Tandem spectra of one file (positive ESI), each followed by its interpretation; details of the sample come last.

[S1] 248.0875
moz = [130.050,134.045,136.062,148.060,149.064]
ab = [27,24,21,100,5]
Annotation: Ion formula probably C8H14N3O6+. Likely class: Carboxylic acids and derivatives.
Assigned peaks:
130.050 C5H8NO3+
134.045 C4H8NO4+
148.060 C5H10NO4+
Candidates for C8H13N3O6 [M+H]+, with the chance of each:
38% 2-[[2-(carbamoylamino)acetyl]amino]pentanedioic acid, NC(=O)NCC(=O)NC(CCC(=O)O)C(=O)O
62% not listed

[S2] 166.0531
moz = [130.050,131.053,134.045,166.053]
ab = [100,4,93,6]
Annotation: Ion formula probably C5H12NO3S+.
Assigned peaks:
130.050 C5H8NO3+ loss of H4S
166.053 C5H12NO3S+ (precursor)

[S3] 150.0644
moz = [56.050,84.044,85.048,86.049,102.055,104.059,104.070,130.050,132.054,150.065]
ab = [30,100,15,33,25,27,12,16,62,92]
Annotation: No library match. No formula scored well. Precursor loses H2O to 132.054, CH2O2 to 104.059, CH2O2 + H2O to 86.049. Small ions: 104.070 C4H10NO2+, 102.055 C4H8NO2+, 84.044 C4H6NO+, 56.050 C3H6N+. Collision energy 53.

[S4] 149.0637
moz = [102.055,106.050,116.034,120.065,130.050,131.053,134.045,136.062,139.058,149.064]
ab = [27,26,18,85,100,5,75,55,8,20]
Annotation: Likely formula C5H9NO4 ([M+H]+, ion C5H10NO4+). The selected precursor is its M+1 isotope peak.

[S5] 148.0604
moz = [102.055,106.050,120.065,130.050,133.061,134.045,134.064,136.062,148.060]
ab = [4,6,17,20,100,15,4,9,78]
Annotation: Likely formula C5H9NO4 ([M+H]+, ion C5H10NO4+).

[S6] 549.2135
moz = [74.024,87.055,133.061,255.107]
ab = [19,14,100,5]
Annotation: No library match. Tentative formulas, best first: C19H37N2O16+, score 0.47. Small ions: 87.055 C3H7N2O+, 74.024 C2H4NO2+. Collision energy 53.

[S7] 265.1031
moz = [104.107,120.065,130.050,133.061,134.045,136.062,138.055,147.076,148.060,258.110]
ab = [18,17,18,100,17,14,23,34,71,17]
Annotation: Likely formula C9H16N2O7 ([M+H]+, ion C9H17N2O7+). A better scan would help confirm this.
Assigned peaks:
104.107 C5H14NO+
120.065 C4H10NO3+
130.050 C5H8NO3+
133.061 C4H9N2O3+
134.045 C4H8NO4+
138.055 C7H8NO2+
147.076 C5H11N2O3+
148.060 C5H10NO4+
Candidates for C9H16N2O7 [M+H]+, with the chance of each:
18% NC(=O)CC(NC1OC(CO)C(O)C1O)C(=O)O
82% not listed

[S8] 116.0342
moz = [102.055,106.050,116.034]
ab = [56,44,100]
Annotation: Ion formula probably C4H6NO3+. Another ion of the same compound would help confirm this.
